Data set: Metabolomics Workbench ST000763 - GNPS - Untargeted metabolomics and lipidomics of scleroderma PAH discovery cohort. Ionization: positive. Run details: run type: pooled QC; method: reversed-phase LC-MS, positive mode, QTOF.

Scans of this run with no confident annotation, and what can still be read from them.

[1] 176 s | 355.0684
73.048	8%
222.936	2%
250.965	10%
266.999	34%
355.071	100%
Reads as siloxane background ion.

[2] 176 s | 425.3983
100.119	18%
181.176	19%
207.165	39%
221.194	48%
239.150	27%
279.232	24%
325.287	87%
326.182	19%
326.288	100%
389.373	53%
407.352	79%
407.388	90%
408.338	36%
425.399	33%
Best ion formula, uncertain: C27H53O3+. This ion alone may not settle the call.

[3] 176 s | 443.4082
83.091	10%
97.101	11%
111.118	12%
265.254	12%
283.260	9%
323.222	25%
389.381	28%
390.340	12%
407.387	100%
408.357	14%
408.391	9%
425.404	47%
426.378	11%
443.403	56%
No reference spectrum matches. No confident formula. Small ions: 111.118 C8H15+, 97.101 C7H13+.

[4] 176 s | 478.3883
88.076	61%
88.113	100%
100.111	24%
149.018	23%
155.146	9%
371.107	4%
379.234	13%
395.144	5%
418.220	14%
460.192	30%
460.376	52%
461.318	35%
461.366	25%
The ion is C29H52NO4+.

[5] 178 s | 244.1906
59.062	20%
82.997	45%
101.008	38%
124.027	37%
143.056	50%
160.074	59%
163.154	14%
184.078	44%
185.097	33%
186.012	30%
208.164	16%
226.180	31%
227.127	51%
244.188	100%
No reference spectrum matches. No confident formula. Losses from the precursor: H2O to 226.180.

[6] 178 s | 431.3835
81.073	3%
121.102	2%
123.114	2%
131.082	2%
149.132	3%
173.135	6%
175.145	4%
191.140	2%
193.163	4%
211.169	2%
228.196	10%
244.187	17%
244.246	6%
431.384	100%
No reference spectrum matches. No confident formula. Small ions: 149.132 C11H17+, 121.102 C9H13+.

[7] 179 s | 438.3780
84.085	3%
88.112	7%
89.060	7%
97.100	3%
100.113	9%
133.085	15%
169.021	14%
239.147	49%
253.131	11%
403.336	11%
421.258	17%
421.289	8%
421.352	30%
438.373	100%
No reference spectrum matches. No confident formula. Losses from the precursor: NH3 to 421.352. Small ions: 100.113 C6H14N+, 89.060 C4H9O2+, 88.112 C5H14N+. Commonly read as 89.060 (polyethylene glycol unit), though other structures fit.

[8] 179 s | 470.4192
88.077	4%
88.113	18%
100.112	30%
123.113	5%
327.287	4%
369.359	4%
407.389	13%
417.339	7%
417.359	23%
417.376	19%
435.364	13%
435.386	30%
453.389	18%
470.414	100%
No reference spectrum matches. Tentative formulas, best first: C28H56NO4+ (score 0.79, explains 44%). Under C28H56NO4+: fragment formulas: 435.386 C28H51O3+, 407.389 C27H51O2+. Losses from the precursor: H2O + NH3 to 435.386.

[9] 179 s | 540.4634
100.115	8%
133.097	10%
147.107	8%
237.187	10% C15H25O2+
251.202	24% C16H27O2+
325.309	18%
370.365	15%
445.410	26%
451.379	7% C28H51O4+ (C4H11NO lost)
459.416	11%
469.400	36%
487.413	49% C32H55O3+ (2 H2O + NH3 lost)
505.424	100% C32H57O4+ (H2O + NH3 lost)
523.437	53% C32H59O5+ (NH3 lost)
Best ion formula, uncertain: C32H62NO5+.

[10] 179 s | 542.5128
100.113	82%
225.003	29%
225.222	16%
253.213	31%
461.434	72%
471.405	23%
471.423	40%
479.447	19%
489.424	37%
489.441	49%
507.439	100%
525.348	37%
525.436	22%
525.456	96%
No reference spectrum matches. No confident formula. Small ions: 100.113 C6H14N+.

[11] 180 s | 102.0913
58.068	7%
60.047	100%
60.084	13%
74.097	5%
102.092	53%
Best ion formula, uncertain: C5H12NO+.

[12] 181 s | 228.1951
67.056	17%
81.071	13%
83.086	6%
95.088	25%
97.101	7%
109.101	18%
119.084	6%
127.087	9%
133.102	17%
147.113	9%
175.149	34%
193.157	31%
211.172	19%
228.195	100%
Likely formula C13H25NO2 ([M+H]+, ion C13H26NO2+).

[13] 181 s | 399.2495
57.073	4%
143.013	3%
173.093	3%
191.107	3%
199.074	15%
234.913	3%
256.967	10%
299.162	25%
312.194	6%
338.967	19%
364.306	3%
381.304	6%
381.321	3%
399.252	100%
[M+H]+ of C18H39O7P, probably Tri(butoxyethyl)phosphate, CCCCOCCOP(=O)(OCCOCCCC)OCCOCCCC.

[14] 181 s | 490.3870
83.087	5%
100.113	45% C6H14N+
295.115	2%
303.173	2%
383.117	5%
391.287	2% C24H39O4+ (C6H13N lost)
455.171	2%
455.334	4%
490.388	100% precursor
The ion is C30H52NO4+. This scan alone may not settle the call.

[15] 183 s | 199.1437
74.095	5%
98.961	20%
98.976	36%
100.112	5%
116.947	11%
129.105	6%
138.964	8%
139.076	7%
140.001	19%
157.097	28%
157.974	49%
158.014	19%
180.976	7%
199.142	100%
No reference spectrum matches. No confident formula. Losses from the precursor: C3H6 to 157.097. Small ions: 100.112 C6H14N+.

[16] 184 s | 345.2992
57.072	5%
81.071	4%
181.016	6%
253.252	20% C17H33O+ (C3H8O3 lost)
271.263	5% C17H35O2+ (C3H6O2 lost)
327.289	100% C20H39O3+ (H2O lost)
328.019	4%
328.082	36%
345.299	41% precursor
Likely formula C20H40O4 ([M+H]+, ion C20H41O4+). This scan alone may not settle the call.

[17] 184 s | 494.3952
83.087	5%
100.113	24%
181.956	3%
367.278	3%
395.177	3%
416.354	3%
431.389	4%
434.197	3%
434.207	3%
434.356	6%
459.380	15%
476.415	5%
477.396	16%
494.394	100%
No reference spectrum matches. No confident formula. Small ions: 100.113 C6H14N+, 83.087 C6H11+.

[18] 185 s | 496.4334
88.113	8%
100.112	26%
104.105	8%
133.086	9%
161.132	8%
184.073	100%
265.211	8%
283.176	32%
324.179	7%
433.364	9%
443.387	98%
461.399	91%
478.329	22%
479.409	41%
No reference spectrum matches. No confident formula. Losses from the precursor: NH3 to 479.409, H2O + NH3 to 461.399. Small ions: 133.086 C6H13O3+, 100.112 C6H14N+, 88.113 C5H14N+.

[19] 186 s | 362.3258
253.253	24% C17H33O+
271.263	6% C17H35O2+ (C3H9NO2 lost)
327.290	100% C20H39O3+ (H2O + NH3 lost)
345.301	56% C20H41O4+ (NH3 lost)
362.327	14% precursor
Probably MG 17:0, C20H40O4, as [M+NH4]+.

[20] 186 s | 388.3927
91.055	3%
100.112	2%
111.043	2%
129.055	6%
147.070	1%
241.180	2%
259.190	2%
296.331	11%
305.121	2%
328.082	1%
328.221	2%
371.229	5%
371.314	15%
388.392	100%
The ion is C27H50N+.

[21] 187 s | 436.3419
71.087	4%
100.112	7% C6H14N+
149.023	43% C8H5O3+
167.032	7%
183.949	4%
309.243	5% C19H33O3+
367.283	7%
383.335	6%
391.283	25% C24H39O4+ (C2H7N lost)
401.338	13%
418.372	9%
419.346	12%
419.366	8%
436.340	100% precursor
Best ion formula, uncertain: C26H46NO4+. This scan alone may not settle the call.
Structure candidates for C26H42O4 [M+NH4]+, most likely first: Diisononyl phthalate, CC(C)CCCCCCOC(=O)c1ccccc1C(=O)OCCCCCCC(C)C (8%); Octyl decyl phthalate, CCCCCCCCCCOC(=O)c1ccccc1C(=O)OCCCCCCCC (5%); Dinonyl phthalate, CCCCCCCCCOC(=O)c1ccccc1C(=O)OCCCCCCCCC (4%); 2-(16-methylheptadecan-7-yloxycarbonyl)benzoic acid, CCCCCCC(CCCCCCCCC(C)C)OC(=O)c1ccccc1C(=O)O (3%); other (80%)

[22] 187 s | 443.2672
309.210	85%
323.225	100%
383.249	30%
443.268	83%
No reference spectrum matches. Tentative formulas, best first: C20H45O6P2+ (score 0.22, explains 93%). Losses from the precursor: C2H4O2 to 383.249.

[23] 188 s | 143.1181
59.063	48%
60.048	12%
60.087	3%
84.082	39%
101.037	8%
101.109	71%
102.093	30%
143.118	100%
Best ion formula, uncertain: C7H15N2O+. This spectrum alone may not be enough to confirm it.

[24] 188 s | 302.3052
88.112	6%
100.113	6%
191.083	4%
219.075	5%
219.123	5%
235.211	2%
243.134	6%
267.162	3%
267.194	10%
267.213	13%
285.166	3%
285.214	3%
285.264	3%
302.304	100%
Best ion formula, uncertain: C18H40NO2+.

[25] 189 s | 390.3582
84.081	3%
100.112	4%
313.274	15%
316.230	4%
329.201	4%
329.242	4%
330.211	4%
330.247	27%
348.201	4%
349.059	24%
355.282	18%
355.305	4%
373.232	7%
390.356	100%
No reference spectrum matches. No confident formula. Small ions: 100.112 C6H14N+, 84.081 C5H10N+.

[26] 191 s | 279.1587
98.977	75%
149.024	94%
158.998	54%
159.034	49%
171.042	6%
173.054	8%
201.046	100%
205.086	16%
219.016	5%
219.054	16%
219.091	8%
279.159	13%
Reads as calcium adduct ion (CaC10H27N2O4+).

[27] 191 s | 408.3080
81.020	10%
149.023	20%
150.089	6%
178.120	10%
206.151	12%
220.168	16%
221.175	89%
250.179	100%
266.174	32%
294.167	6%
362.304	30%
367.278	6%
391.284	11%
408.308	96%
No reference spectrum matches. Tentative formulas, best first: C22H43NNaO4+ (score 0.10, explains 89%). Losses from the precursor: NH3 to 391.284, CH2O2 to 362.304.

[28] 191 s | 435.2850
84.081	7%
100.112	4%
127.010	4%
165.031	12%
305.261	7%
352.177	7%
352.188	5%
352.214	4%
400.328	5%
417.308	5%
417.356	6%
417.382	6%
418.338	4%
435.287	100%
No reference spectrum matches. No confident formula. Small ions: 100.112 C6H14N+, 84.081 C5H10N+. Commonly read as 84.081 (lysine or pipecolate immonium), though other structures fit.

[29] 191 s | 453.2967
239.150	5%
327.290	100% C20H39O3+
435.286	48% C22H44O6P+ (H2O lost)
435.385	6%
453.300	18% precursor
Likely formula C22H45O7P ([M+H]+, ion C22H46O7P+).
Structure candidates for C22H45O7P [M+H]+, most likely first: CCCCCCCCCCCCCCCCC(=O)OCC(O)COP(=O)(OC)OC (in silico) (15%); other (85%)
